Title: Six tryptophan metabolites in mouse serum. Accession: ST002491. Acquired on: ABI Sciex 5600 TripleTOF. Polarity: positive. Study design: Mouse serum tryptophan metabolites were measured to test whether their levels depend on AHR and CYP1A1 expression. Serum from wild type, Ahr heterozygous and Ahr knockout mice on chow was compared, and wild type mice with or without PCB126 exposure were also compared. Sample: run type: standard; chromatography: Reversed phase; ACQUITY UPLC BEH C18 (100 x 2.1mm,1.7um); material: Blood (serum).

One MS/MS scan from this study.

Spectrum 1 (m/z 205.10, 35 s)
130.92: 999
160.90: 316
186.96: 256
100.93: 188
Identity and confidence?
Reads as inorganic or metal-containing ion. This scan alone may not settle the call. Estimated probability 0.78.
